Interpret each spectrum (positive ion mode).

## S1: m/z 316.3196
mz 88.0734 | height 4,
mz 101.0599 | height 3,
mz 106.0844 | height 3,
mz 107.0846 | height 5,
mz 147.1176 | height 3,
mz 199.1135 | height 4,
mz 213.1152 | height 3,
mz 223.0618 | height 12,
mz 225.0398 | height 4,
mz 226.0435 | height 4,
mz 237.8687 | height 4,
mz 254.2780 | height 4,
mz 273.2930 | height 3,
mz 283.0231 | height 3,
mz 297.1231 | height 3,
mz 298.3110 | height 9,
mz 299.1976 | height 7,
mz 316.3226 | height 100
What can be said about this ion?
Best ion formula, uncertain: C19H42NO2+. The call may need more than this one scan. Retention 6.8 min.

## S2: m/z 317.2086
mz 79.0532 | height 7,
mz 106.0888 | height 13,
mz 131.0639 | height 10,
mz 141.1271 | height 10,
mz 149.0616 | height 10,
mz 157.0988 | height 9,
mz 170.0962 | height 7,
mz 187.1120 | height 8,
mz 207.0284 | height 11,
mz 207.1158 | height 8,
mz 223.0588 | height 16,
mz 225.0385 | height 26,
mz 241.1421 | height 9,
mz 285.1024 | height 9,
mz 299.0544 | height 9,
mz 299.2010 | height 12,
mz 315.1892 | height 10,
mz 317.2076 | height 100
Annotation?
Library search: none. No confident formula. Retention 6.8 min.

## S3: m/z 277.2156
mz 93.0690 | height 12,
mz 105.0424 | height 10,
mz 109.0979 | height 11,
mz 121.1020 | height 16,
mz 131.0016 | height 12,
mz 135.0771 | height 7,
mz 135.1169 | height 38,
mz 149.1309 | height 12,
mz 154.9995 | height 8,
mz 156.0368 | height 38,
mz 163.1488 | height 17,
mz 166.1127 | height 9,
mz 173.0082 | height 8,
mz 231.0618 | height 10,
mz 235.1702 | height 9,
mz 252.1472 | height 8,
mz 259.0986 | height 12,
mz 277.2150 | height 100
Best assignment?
Composition C18H29O2+; not identified further. Retention 6.9 min.

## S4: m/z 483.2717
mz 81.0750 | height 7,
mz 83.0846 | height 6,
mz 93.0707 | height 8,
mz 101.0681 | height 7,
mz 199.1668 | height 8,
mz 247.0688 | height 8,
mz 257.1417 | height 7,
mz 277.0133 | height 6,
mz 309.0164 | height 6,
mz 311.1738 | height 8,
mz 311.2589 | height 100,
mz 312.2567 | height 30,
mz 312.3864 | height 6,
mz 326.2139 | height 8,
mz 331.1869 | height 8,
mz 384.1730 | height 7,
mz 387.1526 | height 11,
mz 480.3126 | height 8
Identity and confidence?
C22H44O9P+; most likely C22H43O9P as [M+H]+. No structure assigned. Class: Glycerophospholipids. This scan alone may not settle the call. Retention 7.1 min.
Annotated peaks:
  83.0846 C6H11+
  93.0707 C7H9+
  311.2589 C19H35O3+

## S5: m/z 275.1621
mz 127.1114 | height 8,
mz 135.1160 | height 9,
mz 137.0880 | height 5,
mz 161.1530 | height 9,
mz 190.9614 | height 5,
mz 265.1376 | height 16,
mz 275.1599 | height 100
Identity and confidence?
Composition C15H24NaO3+; not identified further. This ion alone may not settle the call. Retention 7.1 min.
Annotated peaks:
  127.1114 C8H15O+
  135.1160 C10H15+
  161.1530 C9H21O2+
  275.1599 precursor

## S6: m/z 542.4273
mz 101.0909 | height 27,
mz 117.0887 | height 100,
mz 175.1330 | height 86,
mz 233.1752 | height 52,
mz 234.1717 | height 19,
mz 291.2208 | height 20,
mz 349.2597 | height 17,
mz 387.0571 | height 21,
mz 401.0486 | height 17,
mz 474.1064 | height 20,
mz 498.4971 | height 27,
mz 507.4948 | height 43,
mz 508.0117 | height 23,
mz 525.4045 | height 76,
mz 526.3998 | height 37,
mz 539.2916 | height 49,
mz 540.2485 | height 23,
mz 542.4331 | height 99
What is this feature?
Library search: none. Tentative formulas, best first: C33H56N3O3+ 0.10. Retention 7.1 min.

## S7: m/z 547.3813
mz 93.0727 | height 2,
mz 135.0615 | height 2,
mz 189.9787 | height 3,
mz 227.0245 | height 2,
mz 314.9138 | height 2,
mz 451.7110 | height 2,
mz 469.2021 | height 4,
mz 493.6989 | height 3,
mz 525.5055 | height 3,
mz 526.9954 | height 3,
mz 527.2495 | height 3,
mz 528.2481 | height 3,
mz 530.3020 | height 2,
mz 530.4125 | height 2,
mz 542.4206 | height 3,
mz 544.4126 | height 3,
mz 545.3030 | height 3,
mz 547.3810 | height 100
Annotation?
Best ion formula, uncertain: C27H56NaO9+. This ion alone may not settle the call. Retention 7.2 min.

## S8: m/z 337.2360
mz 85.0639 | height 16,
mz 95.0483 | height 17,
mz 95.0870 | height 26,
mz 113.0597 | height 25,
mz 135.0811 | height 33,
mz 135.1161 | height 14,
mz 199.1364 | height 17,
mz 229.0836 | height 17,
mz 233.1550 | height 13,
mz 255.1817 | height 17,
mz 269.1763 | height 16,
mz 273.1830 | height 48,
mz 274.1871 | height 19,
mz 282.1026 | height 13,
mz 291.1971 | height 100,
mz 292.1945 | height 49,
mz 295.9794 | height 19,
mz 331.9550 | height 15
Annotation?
Composition C20H33O4+; not identified further. Retention 7.2 min.

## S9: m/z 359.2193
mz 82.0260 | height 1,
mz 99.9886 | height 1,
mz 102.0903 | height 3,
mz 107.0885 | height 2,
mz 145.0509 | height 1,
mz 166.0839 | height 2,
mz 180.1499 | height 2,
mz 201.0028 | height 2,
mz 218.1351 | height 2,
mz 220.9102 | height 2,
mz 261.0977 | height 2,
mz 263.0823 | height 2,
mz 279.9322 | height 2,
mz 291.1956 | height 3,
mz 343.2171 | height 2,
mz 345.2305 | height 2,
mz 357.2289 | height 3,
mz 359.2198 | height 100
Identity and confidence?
Best ion formula, uncertain: C20H32NaO4+. This scan alone may not settle the call. Retention 7.2 min.

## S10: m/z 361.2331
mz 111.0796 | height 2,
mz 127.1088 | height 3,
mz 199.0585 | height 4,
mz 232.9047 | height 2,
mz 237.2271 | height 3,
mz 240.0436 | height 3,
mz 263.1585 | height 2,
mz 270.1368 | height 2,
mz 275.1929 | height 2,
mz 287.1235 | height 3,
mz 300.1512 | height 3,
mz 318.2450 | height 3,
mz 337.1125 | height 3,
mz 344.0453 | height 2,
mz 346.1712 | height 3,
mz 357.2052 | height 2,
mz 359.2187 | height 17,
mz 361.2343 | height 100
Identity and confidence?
Best ion formula, uncertain: C20H34NaO4+. This scan alone may not settle the call. Retention 7.2 min.

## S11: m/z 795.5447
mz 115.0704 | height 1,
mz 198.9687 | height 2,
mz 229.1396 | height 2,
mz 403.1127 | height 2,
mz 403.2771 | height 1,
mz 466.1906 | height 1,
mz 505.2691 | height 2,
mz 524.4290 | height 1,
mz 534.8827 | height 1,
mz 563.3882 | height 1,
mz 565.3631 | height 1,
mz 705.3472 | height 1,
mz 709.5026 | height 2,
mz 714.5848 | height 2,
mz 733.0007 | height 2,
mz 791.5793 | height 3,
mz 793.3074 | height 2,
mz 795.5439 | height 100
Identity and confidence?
Best ion formula, uncertain: C39H80NaO14+. This ion alone may not settle the call. Retention 7.3 min.

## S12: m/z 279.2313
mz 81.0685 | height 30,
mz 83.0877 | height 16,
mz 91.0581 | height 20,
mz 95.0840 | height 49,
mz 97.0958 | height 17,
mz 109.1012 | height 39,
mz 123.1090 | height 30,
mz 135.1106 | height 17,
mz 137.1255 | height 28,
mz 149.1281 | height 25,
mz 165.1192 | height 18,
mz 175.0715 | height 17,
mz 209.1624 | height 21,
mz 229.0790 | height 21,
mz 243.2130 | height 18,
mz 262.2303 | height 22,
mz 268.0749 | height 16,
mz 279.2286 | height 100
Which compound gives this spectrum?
Best ion formula, uncertain: C18H31O2+. Some main peaks are unassigned, so the spectrum may be mixed. Retention 7.3 min.

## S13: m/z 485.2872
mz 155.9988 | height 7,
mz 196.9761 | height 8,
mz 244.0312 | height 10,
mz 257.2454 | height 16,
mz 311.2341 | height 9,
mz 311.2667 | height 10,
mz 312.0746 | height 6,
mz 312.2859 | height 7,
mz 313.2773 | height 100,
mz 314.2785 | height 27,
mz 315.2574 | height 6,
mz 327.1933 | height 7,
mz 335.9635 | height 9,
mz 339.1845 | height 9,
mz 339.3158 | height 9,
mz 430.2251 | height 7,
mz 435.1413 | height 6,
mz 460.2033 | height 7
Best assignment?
Composition C22H46O9P+; not identified further. Retention 7.3 min.

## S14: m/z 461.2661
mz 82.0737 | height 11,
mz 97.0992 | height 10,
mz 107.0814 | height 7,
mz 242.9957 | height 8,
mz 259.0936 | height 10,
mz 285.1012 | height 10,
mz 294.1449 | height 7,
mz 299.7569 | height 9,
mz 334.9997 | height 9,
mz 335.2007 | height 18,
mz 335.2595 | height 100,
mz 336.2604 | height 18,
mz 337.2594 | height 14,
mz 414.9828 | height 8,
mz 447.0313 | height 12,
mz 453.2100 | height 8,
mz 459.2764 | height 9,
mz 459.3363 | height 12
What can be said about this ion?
Best ion formula, uncertain: C23H42O7P+. Retention 7.4 min.
Annotated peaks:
  259.0936 C8H20O7P+
  335.2595 C21H35O3+
Chance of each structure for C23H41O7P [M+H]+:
  43% CCC=CCC=CCC=CCCCCCCCC(=O)OCC(O)COP(=O)(O)OCC
  7% CCCCCC=CCC=CCC=CCCCCC(=O)OCC(O)COP(=O)(O)OCC
  50% other

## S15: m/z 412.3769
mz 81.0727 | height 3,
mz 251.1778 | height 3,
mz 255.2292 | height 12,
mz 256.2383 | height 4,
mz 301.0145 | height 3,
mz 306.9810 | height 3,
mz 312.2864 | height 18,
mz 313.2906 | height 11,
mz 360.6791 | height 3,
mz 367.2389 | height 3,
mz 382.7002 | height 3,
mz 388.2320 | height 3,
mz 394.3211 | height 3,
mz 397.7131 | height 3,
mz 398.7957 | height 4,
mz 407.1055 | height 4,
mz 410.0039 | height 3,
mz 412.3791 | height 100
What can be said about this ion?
Composition C25H50NO3+; not identified further. This scan alone may not settle the call. Retention 7.4 min.

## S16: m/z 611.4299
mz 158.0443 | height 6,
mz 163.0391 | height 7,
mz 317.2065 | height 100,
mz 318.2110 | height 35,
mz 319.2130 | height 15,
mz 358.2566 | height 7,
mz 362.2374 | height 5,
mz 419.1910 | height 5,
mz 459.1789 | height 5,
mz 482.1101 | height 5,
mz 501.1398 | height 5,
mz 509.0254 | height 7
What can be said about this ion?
Best ion formula, uncertain: C36H60NaO6+. Retention 7.5 min.
Annotated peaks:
  163.0391 C9H7O3+
  317.2065 C18H30NaO3+

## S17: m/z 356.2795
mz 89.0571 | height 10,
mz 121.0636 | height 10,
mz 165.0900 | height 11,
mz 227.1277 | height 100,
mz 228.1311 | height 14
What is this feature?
[M+NH4]+ of C20H34O4, probably CC(C)(C)CC(C)(C)c1ccc(OCCOCCOCCO)cc1. Retention 7.5 min.
Annotated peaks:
  121.0636 C8H9O+
  165.0900 C10H13O2+
  227.1277 C12H19O4+ (piece *c1ccc(OCCOCCOCCO)cc1)
Chance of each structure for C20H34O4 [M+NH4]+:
  75% CC(C)(C)CC(C)(C)c1ccc(OCCOCCOCCO)cc1
  25% other

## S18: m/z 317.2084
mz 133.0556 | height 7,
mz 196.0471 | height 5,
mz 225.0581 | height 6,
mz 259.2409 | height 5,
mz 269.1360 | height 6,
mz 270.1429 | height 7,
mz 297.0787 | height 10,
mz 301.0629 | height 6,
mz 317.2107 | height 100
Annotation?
Best ion formula, uncertain: C18H30NaO3+. This ion alone may not settle the call. Retention 7.5 min.

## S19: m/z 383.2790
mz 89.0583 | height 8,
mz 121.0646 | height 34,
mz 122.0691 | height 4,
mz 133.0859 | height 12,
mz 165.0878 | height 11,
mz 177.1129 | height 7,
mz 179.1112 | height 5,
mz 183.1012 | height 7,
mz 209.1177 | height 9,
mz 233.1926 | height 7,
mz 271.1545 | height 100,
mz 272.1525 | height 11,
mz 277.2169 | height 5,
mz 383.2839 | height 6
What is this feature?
Tentatively Triton X-45(n=4), CC(C)(C)CC(C)(C)c1ccc(OCCOCCOCCOCCO)cc1 (C22H38O5, [M+H]+). Class: Benzene and substituted derivatives. Retention 7.5 min.
Annotated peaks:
  121.0646 C8H9O+
  183.1012 C10H15O3+
  209.1177 C12H17O3+
  271.1545 C14H23O5+
  277.2169 C18H29O2+
Chance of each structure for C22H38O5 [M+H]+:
  65% Triton X-45(n=4), CC(C)(C)CC(C)(C)c1ccc(OCCOCCOCCOCCO)cc1
  35% other

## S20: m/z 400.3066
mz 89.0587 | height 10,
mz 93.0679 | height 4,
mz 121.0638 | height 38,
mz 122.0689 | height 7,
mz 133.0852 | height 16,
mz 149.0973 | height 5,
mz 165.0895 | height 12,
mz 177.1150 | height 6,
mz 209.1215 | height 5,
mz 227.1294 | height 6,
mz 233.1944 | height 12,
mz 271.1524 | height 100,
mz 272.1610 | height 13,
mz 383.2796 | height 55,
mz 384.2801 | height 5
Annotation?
Tentatively Triton X-45(n=4), CC(C)(C)CC(C)(C)c1ccc(OCCOCCOCCOCCO)cc1 (C22H38O5, [M+NH4]+). Retention 7.5 min.
Annotated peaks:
  121.0638 C8H9O+
  165.0895 C10H13O2+
  271.1524 C14H23O5+
  383.2796 C22H39O5+ (NH3 lost)
Chance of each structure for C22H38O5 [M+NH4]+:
  66% Triton X-45(n=4), CC(C)(C)CC(C)(C)c1ccc(OCCOCCOCCOCCO)cc1
  3% CCCCCC(C)(C)c1ccc(OCCOCCOCCOCCO)cc1
  31% other

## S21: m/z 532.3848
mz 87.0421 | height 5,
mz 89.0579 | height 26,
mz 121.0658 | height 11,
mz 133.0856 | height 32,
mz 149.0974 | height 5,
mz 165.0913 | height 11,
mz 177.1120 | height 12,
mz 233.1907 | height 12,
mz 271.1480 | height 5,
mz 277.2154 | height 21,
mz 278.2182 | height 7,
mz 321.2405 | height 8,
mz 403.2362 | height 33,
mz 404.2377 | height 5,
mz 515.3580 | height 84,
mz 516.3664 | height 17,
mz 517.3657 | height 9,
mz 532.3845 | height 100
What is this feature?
[M+NH4]+ of C28H50O8, probably CC(C)(C)CC(C)(C)c1ccc(OCCOCCOCCOCCOCCOCCOCCO)cc1. Class: Benzene and substituted derivatives. Retention 7.6 min.
Annotated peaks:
  121.0658 C8H9O+
  165.0913 C10H13O2+
  233.1907 C16H25O+ (piece *CCOc1ccc(C(C)(C)CC(C)(C)C)cc1)
  271.1480 C21H19+
  277.2154 C18H29O2+ (piece *CCOCCOc1ccc(C(C)(C)CC(C)(C)C)cc1)
  515.3580 C28H51O8+ (NH3 lost)
  532.3845 precursor
Chance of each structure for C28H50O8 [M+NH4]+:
  74% CC(C)(C)CC(C)(C)c1ccc(OCCOCCOCCOCCOCCOCCOCCO)cc1
  4% CCCCCC(C)(C)c1ccc(OCCOCCOCCOCCOCCOCCOCCO)cc1
  22% other

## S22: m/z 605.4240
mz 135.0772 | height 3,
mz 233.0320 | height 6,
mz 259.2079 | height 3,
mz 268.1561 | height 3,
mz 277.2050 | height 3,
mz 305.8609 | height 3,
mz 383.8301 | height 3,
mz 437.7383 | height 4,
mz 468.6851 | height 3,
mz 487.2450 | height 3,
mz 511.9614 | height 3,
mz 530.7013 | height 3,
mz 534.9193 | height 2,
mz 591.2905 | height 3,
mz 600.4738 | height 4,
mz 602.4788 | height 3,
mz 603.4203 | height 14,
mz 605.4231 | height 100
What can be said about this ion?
Best ion formula, uncertain: C30H62NaO10+. This scan alone may not settle the call. Retention 7.6 min.

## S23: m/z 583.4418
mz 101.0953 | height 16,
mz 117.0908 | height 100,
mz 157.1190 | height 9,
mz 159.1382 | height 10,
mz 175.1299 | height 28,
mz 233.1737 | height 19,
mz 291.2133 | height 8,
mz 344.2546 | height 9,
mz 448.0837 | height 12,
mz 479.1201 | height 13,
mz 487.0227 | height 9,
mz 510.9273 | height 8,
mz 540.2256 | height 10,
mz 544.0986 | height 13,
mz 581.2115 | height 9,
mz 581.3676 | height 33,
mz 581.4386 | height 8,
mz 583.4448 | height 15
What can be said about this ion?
Best ion formula, uncertain: C30H63O10+. Retention 7.7 min.
Annotated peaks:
  101.0953 C6H13O+
  117.0908 C6H13O2+
  159.1382 C9H19O2+
  233.1737 C12H25O4+
  291.2133 C15H31O5+
Chance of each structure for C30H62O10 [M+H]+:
  35% Polidocanol, CCCCCCCCCCCCOCCOCCOCCOCCOCCOCCOCCOCCOCCO
  3% CCCCCCCCCCOCC(C)OCC(C)OCCOCCOCCOCCOCCOCCOCCO
  62% other

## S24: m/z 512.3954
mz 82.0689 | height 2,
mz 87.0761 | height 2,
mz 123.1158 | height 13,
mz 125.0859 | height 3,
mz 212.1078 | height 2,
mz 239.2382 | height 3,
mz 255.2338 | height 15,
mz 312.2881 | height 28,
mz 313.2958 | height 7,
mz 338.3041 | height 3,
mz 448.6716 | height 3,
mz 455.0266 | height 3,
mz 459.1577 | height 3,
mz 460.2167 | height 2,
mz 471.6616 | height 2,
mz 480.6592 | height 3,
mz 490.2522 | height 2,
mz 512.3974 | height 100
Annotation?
Best ion formula, uncertain: C29H54NO6+. Retention 7.7 min.
Annotated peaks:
  123.1158 C9H15+
  212.1078 C14H14NO+
  239.2382 C16H31O+
  312.2881 C19H38NO2+
  338.3041 C21H40NO2+
  512.3974 precursor

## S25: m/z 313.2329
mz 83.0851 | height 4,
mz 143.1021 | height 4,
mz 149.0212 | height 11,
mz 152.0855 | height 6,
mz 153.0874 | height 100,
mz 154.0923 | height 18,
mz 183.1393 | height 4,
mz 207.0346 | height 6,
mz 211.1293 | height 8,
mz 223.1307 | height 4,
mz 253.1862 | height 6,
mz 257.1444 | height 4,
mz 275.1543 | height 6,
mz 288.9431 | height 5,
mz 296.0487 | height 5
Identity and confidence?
Tentatively Luperox 101, CC(C)(C)OOC(C)(C)CCC(C)(C)OOC(C)(C)C (C16H34O4, [M+Na]+). This ion alone may not settle the call. Retention 7.8 min.
Annotated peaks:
  83.0851 C6H11+
  153.0874 C7H14NaO2+
  211.1293 C10H20NaO3+

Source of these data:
Source: Citrus sinensis
Mass spectrometer: maXis 4G
Preparation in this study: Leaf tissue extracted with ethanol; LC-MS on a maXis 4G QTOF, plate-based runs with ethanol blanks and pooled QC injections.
Material: leaf
Strain: Valencia orange
Extract: ethanol
Project: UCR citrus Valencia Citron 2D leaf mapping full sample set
